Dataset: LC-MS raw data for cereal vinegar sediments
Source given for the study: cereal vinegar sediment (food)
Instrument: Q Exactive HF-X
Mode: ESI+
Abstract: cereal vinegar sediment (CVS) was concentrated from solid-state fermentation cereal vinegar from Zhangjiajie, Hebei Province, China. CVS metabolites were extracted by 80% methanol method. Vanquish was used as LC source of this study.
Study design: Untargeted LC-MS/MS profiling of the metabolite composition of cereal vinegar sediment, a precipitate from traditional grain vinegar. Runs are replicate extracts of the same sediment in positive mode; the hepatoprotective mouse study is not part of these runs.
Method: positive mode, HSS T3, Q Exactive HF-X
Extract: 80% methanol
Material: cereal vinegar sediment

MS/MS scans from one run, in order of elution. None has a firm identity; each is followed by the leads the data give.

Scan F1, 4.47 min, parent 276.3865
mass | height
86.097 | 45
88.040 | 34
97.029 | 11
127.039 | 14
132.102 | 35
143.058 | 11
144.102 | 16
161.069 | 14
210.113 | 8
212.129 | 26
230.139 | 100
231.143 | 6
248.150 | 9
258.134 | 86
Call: No confident formula. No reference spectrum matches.

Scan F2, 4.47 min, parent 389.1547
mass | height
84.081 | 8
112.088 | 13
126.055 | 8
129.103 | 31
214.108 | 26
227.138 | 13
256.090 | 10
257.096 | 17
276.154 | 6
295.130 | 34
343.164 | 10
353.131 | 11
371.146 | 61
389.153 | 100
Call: Precursor loses H2O to 371.146. Low-mass fragments fit 129.103 C6H13N2O+, 84.081 C5H10N+. Formula candidates: C15H22N6NaO5+ (score 0.11, explains 86%). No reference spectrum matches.

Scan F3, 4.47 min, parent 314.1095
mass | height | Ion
70.066 | 22 | C4H8N+
97.029 | 11 | C5H5O2+
99.045 | 10 | C5H7O2+
117.055 | 28 | C5H9O3+
136.062 | 11 | C5H6N5+
152.057 | 100 | C5H6N5O+
153.042 | 8 | C5H5N4O2+
154.086 | 7 | C8H12NO2+
217.119 | 23 | 
221.129 | 7 | 
253.094 | 7 | C10H13N4O4+ (loss of CH3NO2)
267.135 | 12 | 
268.121 | 7 | 
296.103 | 36 | 
Call: Tentative composition C11H16N5O6+.

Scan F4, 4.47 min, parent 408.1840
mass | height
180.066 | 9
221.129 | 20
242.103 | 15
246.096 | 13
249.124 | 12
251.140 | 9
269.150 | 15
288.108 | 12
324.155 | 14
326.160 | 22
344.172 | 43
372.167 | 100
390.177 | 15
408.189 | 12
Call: Precursor loses H2O to 390.177. No confident formula. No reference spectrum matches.

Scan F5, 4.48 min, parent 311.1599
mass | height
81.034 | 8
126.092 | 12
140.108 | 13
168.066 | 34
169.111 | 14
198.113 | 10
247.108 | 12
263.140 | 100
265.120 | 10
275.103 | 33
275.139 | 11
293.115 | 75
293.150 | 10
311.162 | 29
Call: Precursor loses C2H6O to 265.120. Low-mass fragments fit 168.066 C8H10NO3+, 140.108 C8H14NO+, 126.092 C7H12NO+, 81.034 C5H5O+. No confident formula. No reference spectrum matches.

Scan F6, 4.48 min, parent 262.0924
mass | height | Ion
72.082 | 45 | C4H10N+
84.045 | 16 | C4H6NO+
94.029 | 32 | C5H4NO+
97.029 | 32 | C5H5O2+
130.050 | 93 | C5H8NO3+
130.087 | 16 | C6H12NO2+
136.076 | 16 | C8H10NO+
172.061 | 20 | C7H10NO4+ (loss of C3H6O3)
191.972 | 24 | 
198.113 | 17 | 
202.089 | 20 | 
216.089 | 44 | 
216.124 | 100 | 
244.119 | 52 | 
Call: Tentative composition C10H16NO7+.

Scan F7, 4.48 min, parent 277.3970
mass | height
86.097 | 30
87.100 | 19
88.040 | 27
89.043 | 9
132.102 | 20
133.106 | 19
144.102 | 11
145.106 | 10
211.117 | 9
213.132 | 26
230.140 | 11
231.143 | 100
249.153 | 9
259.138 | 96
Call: No confident formula. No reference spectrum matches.

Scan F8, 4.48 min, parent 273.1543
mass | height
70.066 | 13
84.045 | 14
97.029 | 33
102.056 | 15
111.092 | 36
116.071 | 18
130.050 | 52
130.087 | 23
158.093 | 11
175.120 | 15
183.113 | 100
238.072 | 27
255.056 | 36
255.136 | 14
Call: Low-mass fragments fit 158.093 C6H12N3O2+, 130.087 C6H12NO2+, 130.050 C5H8NO3+, 116.071 C5H10NO2+, 102.056 C4H8NO2+, 97.029 C5H5O2+, 70.066 C4H8N+. No confident formula. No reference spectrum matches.

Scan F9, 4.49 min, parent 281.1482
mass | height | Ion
70.066 | 9 | C4H8N+
86.097 | 4 | 
108.045 | 3 | 
121.065 | 100 | C8H9O+
144.066 | 6 | C6H10NO3+
150.092 | 13 | C9H12NO+
162.077 | 14 | C6H12NO4+
162.092 | 3 | 
168.049 | 7 | 
191.155 | 5 | C12H19N2+ (loss of C2H2O4)
236.093 | 6 | C12H14NO4+ (loss of C2H7N)
263.101 | 5 | 
264.124 | 14 | C14H18NO4+ (loss of NH3)
281.151 | 19 | C14H21N2O4+ (precursor)
Call: C14H21N2O4+; most likely C14H20N2O4 as [M+H]+. No structure assigned.

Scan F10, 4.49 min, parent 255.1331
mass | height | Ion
70.066 | 18 | C4H8N+
96.045 | 11 | C5H6NO+
97.029 | 41 | C5H5O2+
110.072 | 12 | 
112.051 | 11 | 
135.092 | 11 | C8H11N2+
156.077 | 81 | 
166.061 | 10 | 
177.103 | 74 | C10H13N2O+ (loss of C2H6O3)
195.113 | 47 | C10H15N2O2+ (loss of C2H4O2)
209.101 | 33 | 
237.089 | 12 | 
237.124 | 79 | C12H17N2O3+ (loss of H2O)
255.136 | 100 | C12H19N2O4+ (precursor)
Call: Tentative composition C12H19N2O4+. Another ion of the same compound would help confirm this.

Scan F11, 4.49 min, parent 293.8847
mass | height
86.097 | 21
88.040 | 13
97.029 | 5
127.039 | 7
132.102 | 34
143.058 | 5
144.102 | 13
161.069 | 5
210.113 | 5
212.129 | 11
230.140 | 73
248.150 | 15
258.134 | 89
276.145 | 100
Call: Low-mass fragments fit 88.040 C3H6NO2+, 86.097 C5H12N+. Commonly read as 86.097 (leucine or isoleucine immonium), though other structures fit. No confident formula. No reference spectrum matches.

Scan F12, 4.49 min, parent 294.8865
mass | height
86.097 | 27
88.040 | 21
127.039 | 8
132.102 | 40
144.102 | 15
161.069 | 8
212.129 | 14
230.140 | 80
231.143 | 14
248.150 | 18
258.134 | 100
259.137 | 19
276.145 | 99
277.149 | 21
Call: Low-mass fragments fit 88.040 C3H6NO2+, 86.097 C5H12N+. Commonly read as 86.097 (leucine or isoleucine immonium), though other structures fit. No confident formula. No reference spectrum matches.

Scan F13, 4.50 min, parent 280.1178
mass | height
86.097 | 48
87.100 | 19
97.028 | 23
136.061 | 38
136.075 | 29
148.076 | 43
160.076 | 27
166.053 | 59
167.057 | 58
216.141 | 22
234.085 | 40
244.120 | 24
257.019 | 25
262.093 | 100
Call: Composition C14H18NO5+; not identified further. May be an in-source fragment.

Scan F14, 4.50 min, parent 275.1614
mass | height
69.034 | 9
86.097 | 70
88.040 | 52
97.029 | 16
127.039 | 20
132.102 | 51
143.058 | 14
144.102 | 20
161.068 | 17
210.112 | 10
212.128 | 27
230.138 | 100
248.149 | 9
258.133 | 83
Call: Low-mass fragments fit 97.029 C5H5O2+, 88.040 C3H6NO2+, 86.097 C5H12N+, 69.034 C4H5O+. Commonly read as 86.097 (leucine or isoleucine immonium), though other structures fit. No confident formula. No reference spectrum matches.

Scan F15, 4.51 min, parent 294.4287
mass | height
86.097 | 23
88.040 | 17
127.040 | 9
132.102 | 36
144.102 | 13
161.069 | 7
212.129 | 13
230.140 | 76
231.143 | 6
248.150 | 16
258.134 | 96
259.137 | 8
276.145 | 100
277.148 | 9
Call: Low-mass fragments fit 88.040 C3H6NO2+, 86.097 C5H12N+. Commonly read as 86.097 (leucine or isoleucine immonium), though other structures fit. No confident formula. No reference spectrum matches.

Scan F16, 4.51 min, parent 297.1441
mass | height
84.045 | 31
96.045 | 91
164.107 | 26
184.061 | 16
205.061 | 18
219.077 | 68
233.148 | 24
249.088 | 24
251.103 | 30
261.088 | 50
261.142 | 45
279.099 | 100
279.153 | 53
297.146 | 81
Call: Precursor loses C2H6O to 251.103. Low-mass fragments fit 164.107 C10H14NO+, 96.045 C5H6NO+, 84.045 C4H6NO+. Commonly read as 84.045 (glutamate or glutamine fragment), though other structures fit. No confident formula. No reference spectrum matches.

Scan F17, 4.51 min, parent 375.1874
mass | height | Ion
70.066 | 8 | C4H8N+
72.082 | 100 | C4H10N+
84.045 | 9 | C4H6NO+
117.103 | 31 | C5H13N2O+
130.050 | 22 | C5H8NO3+
201.125 | 7 | C9H17N2O3+
211.108 | 18 | C10H15N2O3+
213.124 | 7 | C10H17N2O3+
226.072 | 19 | C10H12NO5+
228.135 | 17 | C10H18N3O3+
258.109 | 21 | C10H16N3O5+
259.092 | 21 | 
357.121 | 8 | 
357.174 | 10 | 
Call: Tentatively Val-Gln-Glu, CC(C)C(N)C(=O)NC(CCC(N)=O)C(=O)NC(CCC(=O)O)C(=O)O or a related isomer (C15H26N4O7, [M+H]+).

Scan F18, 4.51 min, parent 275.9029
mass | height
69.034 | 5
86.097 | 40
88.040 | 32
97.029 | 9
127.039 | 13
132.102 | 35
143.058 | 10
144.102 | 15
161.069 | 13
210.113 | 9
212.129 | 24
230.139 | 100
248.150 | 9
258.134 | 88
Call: Low-mass fragments fit 69.034 C4H5O+. No confident formula. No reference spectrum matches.

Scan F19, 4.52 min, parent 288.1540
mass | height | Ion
70.066 | 42 | C4H8N+
116.071 | 100 | C5H10NO2+
124.040 | 23 | C6H6NO2+
126.055 | 23 | C6H8NO2+
144.066 | 36 | C6H10NO3+
145.098 | 41 | C6H13N2O2+
173.093 | 15 | C7H13N2O3+
175.120 | 39 | 
235.108 | 14 | C12H15N2O3+ (loss of 2 H2O + NH3)
252.086 | 39 | 
253.118 | 17 | C12H17N2O4+ (loss of H2O + NH3)
270.095 | 31 | 
271.129 | 31 | C12H19N2O5+ (loss of NH3)
271.177 | 28 | 
Call: Tentative composition C12H22N3O5+.

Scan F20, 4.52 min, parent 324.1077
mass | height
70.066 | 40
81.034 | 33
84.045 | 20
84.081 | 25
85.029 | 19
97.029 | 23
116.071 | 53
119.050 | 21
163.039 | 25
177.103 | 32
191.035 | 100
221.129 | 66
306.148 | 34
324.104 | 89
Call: Low-mass fragments fit 116.071 C5H10NO2+, 97.029 C5H5O2+, 85.029 C4H5O2+, 84.081 C5H10N+, 84.045 C4H6NO+, 81.034 C5H5O+, 70.066 C4H8N+. Commonly read as 84.081 (lysine or pipecolate immonium), 84.045 (glutamate or glutamine fragment), 70.066 (proline immonium), though other structures fit. No confident formula. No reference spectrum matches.

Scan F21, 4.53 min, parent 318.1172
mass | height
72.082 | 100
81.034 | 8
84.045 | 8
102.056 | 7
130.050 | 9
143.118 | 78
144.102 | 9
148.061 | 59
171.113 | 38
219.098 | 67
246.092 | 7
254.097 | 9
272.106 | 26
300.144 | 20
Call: Low-mass fragments fit 171.113 C8H15N2O2+, 144.102 C7H14NO2+, 143.118 C7H15N2O+, 130.050 C5H8NO3+, 102.056 C4H8NO2+, 84.045 C4H6NO+, 81.034 C5H5O+, 72.082 C4H10N+. Formula candidates: C12H17N5NaO4+ (score 0.12, explains 73%). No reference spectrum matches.

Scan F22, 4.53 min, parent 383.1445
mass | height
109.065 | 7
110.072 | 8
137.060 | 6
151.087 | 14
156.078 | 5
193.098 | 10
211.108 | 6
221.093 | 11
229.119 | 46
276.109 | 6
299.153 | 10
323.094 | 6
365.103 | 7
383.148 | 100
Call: Precursor loses C6H10O5 to 221.093. Low-mass fragments fit 156.078 C6H10N3O2+, 151.087 C8H11N2O+, 110.072 C5H8N3+, 109.065 C7H9O+. Commonly read as 110.072 (histidine immonium), though other structures fit. Formula candidates: C17H23N2O8+ (score 0.30, explains 72%). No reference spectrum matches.

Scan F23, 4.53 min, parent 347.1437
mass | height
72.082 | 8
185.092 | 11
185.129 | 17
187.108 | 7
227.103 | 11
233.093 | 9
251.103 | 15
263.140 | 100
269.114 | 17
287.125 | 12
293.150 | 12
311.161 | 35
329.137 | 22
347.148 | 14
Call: Precursor loses C2H4O2 to 287.125, C6H10O5 to 185.092. Low-mass fragments fit 72.082 C4H10N+. No confident formula. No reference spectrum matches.

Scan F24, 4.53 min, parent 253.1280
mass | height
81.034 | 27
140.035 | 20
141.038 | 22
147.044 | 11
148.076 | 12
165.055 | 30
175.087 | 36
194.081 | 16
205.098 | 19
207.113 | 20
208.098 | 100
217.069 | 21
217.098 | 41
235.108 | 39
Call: Low-mass fragments fit 140.035 C6H6NO3+, 81.034 C5H5O+. No confident formula. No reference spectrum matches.

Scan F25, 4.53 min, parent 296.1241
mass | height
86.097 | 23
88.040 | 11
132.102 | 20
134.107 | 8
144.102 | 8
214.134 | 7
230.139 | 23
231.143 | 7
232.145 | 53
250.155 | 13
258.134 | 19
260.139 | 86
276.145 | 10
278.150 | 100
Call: Low-mass fragments fit 144.102 C7H14NO2+, 132.102 C6H14NO2+, 88.040 C3H6NO2+, 86.097 C5H12N+. Commonly read as 86.097 (leucine or isoleucine immonium), though other structures fit. No confident formula. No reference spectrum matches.

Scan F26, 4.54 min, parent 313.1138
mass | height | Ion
70.066 | 13 | C4H8N+
72.082 | 19 | C4H10N+
97.029 | 13 | C5H5O2+
117.055 | 10 | C5H9O3+
136.063 | 9 | 
137.046 | 100 | C5H5N4O+
152.057 | 37 | 
153.041 | 8 | 
166.086 | 11 | C9H12NO2+
169.036 | 10 | C5H5N4O3+
217.119 | 9 | C9H17N2O4+ (loss of C3N2O2)
295.093 | 28 | 
295.131 | 15 | 
296.101 | 13 | 
Call: C12H17N4O6+; most likely C12H16N4O6 as [M+H]+. No structure assigned.

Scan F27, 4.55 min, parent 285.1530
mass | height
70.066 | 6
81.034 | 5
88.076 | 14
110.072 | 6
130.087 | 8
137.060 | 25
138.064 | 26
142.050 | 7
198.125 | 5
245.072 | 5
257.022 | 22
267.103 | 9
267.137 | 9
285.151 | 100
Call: Tentative composition C14H22NO5+. What was isolated is the M+1 isotope of that ion.

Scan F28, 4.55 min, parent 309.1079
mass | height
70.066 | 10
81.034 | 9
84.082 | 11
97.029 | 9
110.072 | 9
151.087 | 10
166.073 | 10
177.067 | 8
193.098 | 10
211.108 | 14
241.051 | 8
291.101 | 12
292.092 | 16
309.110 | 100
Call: Precursor loses C5H8O4 to 177.067. Low-mass fragments fit 166.073 C6H8N5O+, 110.072 C5H8N3+, 97.029 C5H5O2+, 84.082 C5H10N+, 81.034 C5H5O+, 70.066 C4H8N+. Commonly read as 110.072 (histidine immonium), 84.082 (lysine or pipecolate immonium), 70.066 (proline immonium), though other structures fit. No confident formula. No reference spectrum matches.

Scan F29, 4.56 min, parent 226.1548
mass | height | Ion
70.066 | 5 | C4H8N+
84.045 | 6 | C4H6NO+
96.045 | 8 | C5H6NO+
97.029 | 25 | C5H5O2+
130.050 | 11 | 
152.071 | 6 | C8H10NO2+ (loss of C3H10N2)
162.091 | 5 | C10H12NO+ (loss of CH8N2O)
180.066 | 33 | 
208.061 | 9 | 
208.097 | 7 | 
209.093 | 4 | 
209.129 | 100 | C11H17N2O2+ (loss of NH3)
210.132 | 4 | 
226.156 | 62 | C11H20N3O2+ (precursor)
Call: C11H20N3O2+; most likely C11H19N3O2 as [M+H]+. No structure assigned. This scan alone may not settle the call.
Structure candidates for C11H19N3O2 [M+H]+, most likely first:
NCCCCC1NC(=O)C2CCCN2C1=O (36%)
other (64%)
